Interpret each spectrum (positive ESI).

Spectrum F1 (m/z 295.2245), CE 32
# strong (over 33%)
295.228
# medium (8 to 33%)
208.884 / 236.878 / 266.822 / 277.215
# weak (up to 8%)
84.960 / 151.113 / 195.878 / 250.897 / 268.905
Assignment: Neutral losses: H2O to 277.215. No formula scored well. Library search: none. Eluted at 14.8 min.

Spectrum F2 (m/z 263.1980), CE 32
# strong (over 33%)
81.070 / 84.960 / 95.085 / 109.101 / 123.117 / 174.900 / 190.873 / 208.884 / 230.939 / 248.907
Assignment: Likely inorganic or metal-containing ion. A better scan would help confirm this. Eluted at 14.8 min.

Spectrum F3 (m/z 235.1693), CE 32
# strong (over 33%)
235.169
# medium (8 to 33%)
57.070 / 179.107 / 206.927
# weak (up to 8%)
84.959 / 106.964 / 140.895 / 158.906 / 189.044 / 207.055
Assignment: The ion is C15H23O2+. The spectrum may be mixed. Eluted at 14.8 min.

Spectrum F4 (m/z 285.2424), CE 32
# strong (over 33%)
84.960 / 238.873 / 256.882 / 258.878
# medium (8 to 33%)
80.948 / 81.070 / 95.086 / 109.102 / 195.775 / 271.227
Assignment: The ion is C17H33O3+. A better scan would help confirm this. Some main peaks are unassigned, so the spectrum may be mixed. The spectrum may be mixed. Eluted at 14.8 min.

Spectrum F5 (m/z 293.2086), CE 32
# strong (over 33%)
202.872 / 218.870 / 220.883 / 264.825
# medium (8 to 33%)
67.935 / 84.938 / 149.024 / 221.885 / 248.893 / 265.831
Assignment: Likely inorganic or metal-containing ion. Eluted at 14.8 min.

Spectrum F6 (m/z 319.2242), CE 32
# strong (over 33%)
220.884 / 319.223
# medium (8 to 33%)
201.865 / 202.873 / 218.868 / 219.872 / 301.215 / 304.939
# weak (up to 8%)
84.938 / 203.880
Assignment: Tentative composition C18H32NaO3+. This ion alone may not settle the call. Some main peaks are unassigned, so the spectrum may be mixed. Eluted at 14.8 min.

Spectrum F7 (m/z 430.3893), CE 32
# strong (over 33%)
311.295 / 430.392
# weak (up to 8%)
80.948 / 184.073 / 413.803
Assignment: Tentative composition C25H52NO4+. Eluted at 14.9 min.
Fragment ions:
- 311.295 = C20H39O2+
- 430.392 = C25H52NO4+ (precursor)

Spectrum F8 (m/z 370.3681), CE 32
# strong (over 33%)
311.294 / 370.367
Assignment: [M]+ of C23H48NO2; probably Choline stearate, CCCCCCCCCCCCCCCCCC(=O)OCC[N+](C)(C)C or a near isomer. Likely class: Organonitrogen compounds. Eluted at 14.9 min.
Ranked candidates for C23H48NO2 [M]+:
- Choline stearate, CCCCCCCCCCCCCCCCCC(=O)OCC[N+](C)(C)C, p=0.79
- other, p=0.21
Fragment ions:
- 311.294 = C20H39O2+ loss of C3H9N
- 370.367 = C23H48NO2+ (precursor)

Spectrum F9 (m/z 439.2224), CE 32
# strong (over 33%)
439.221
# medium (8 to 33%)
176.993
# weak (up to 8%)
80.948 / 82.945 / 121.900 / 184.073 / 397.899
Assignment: Tentative composition C21H37NaO6P+. A better scan would help confirm this. Eluted at 14.9 min.
Fragment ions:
- 176.993 = C3H7NaO5P+
- 439.221 = C21H37NaO6P+ (precursor)

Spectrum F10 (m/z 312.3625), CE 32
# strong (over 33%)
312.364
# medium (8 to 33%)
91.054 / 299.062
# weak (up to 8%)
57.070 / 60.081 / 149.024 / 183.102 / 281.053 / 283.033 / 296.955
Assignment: Low-mass fragments fit 91.054 C7H7+, 60.081 C3H10N+, 57.070 C4H9+. No formula scored well. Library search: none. The spectrum may be mixed. Eluted at 14.9 min.

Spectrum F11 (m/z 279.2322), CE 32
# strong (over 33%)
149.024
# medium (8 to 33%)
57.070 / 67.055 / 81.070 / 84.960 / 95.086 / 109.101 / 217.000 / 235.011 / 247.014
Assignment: The ion is C18H31O2+. A better scan would help confirm this. Some main peaks are unassigned, so the spectrum may be mixed. The spectrum may be mixed. Eluted at 14.9 min.

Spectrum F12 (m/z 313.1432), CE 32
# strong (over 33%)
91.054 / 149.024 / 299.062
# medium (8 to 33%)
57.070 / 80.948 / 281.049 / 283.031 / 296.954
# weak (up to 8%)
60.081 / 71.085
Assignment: Low-mass fragments fit 91.054 C7H7+, 71.085 C5H11+, 60.081 C3H10N+, 57.070 C4H9+. No formula scored well. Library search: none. The spectrum may be mixed. Eluted at 14.9 min.

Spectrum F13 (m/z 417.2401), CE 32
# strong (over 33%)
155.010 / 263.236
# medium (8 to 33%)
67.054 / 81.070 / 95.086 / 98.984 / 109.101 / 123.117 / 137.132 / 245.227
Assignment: Tentative composition C21H38O6P+. Eluted at 14.9 min.
Ranked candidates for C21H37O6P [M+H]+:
- CPA(18:2(9Z,12Z)/0:0), CCCCCC=CCC=CCCCCCCCC(=O)OCC1COP(=O)(O)O1, p=0.43
- other, p=0.57
Fragment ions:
- 67.054 = C5H7+
- 81.070 = C6H9+
- 95.086 = C7H11+
- 98.984 = H4O4P+
- 109.101 = C8H13+
- 123.117 = C9H15+
- 137.132 = C10H17+
- 155.010 = C3H8O5P+
- 245.227 = C18H29+
- 263.236 = C18H31O+

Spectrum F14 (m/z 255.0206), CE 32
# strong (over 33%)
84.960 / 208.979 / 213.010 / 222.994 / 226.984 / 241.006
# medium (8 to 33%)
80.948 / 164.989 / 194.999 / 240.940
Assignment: Reads as calcium adduct ion (CaC6H15O6S+). Eluted at 14.9 min.

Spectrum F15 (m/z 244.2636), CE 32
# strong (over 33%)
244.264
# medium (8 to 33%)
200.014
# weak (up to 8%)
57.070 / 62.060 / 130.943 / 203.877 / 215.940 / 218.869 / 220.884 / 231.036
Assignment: C15H34NO+; most likely C15H33NO as [M+H]+. No structure assigned. Eluted at 14.9 min.

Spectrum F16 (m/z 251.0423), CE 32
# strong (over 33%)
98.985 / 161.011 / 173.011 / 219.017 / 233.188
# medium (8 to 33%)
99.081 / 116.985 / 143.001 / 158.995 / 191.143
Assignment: Likely metal adduct ion. The spectrum may be mixed. Eluted at 14.9 min.

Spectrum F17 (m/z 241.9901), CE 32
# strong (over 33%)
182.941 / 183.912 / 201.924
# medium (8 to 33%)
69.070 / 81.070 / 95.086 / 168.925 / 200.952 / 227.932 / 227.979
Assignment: Likely inorganic or metal-containing ion. Eluted at 14.9 min.

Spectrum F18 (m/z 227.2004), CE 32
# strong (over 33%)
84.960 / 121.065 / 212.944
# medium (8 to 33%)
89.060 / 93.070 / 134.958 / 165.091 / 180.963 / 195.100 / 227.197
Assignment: Tentative composition C14H27O2+. The spectrum may be mixed. Eluted at 14.9 min.

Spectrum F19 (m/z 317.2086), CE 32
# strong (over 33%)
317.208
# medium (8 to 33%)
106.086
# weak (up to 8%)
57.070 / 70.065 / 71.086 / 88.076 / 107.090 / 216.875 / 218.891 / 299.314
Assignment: Low-mass fragments fit 106.086 C4H12NO2+, 88.076 C4H10NO+, 71.086 C5H11+, 70.065 C4H8N+, 57.070 C4H9+. No formula scored well. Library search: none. Eluted at 14.9 min.

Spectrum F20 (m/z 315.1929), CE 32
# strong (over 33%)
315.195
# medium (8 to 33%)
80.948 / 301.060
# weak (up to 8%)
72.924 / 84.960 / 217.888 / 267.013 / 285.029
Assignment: Tentative composition C18H28NaO3+. This ion alone may not settle the call. The spectrum may be mixed. Eluted at 14.9 min.

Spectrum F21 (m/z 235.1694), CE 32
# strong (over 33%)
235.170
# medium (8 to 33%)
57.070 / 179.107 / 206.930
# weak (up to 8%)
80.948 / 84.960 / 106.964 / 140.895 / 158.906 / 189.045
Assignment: The ion is C15H23O2+. The spectrum may be mixed. Eluted at 14.9 min.

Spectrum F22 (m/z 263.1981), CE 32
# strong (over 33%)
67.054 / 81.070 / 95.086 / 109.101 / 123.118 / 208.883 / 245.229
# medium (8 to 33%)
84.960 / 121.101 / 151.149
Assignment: Likely inorganic or metal-containing ion. A better scan would help confirm this. Eluted at 14.9 min.

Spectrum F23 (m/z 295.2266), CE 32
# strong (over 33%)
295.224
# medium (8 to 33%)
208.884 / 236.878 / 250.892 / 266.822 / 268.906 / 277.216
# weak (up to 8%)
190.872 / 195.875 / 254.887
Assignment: Neutral losses: H2O to 277.216. No formula scored well. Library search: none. The spectrum may be mixed. Eluted at 14.9 min.

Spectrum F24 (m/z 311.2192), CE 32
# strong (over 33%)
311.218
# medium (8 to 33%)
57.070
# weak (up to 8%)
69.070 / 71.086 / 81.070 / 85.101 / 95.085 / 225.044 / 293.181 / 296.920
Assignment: Likely siloxane background ion. A better scan would help confirm this. The spectrum may be mixed. Eluted at 14.9 min.

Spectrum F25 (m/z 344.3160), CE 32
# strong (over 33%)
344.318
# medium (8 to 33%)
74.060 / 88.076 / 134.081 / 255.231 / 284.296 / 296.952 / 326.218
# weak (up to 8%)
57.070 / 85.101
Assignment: Low-mass fragments fit 134.081 C5H12NO3+, 88.076 C4H10NO+, 85.101 C6H13+, 74.060 C3H8NO+, 57.070 C4H9+. No formula scored well. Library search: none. The spectrum may be mixed. Eluted at 14.9 min.

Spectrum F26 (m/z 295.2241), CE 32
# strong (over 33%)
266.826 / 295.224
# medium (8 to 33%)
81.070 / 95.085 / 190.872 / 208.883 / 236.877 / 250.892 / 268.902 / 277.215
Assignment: Low-mass fragments fit 95.085 C7H11+, 81.070 C6H9+. No formula scored well. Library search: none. Eluted at 14.9 min.

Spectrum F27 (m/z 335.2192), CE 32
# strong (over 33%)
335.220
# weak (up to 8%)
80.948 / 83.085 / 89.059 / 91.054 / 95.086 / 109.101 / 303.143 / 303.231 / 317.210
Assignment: The ion is C18H32NaO4+. This ion alone may not settle the call. The spectrum may be mixed. Eluted at 14.9 min.

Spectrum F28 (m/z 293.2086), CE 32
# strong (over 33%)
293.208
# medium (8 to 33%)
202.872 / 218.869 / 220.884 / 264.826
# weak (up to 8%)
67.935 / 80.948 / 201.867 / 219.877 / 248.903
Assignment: Likely inorganic or metal-containing ion. The spectrum may be mixed. Eluted at 14.9 min.

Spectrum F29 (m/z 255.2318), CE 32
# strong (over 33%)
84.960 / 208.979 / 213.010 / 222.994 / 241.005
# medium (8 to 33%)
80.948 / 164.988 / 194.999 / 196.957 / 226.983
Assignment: The ion is C16H31O2+. May be an in-source fragment. Some main peaks are unassigned, so the spectrum may be mixed. The spectrum may be mixed. Eluted at 14.9 min.

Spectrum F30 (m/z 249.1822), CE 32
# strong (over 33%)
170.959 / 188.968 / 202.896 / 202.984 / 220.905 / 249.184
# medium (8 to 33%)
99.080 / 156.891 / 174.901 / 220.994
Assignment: Tentative composition C14H26NaO2+. This ion alone may not settle the call. Some main peaks are unassigned, so the spectrum may be mixed. The spectrum may be mixed. Eluted at 14.9 min.

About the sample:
Instrument: Thermo Q Exactive HF-X Orbitrap
Run type: pooled QC
This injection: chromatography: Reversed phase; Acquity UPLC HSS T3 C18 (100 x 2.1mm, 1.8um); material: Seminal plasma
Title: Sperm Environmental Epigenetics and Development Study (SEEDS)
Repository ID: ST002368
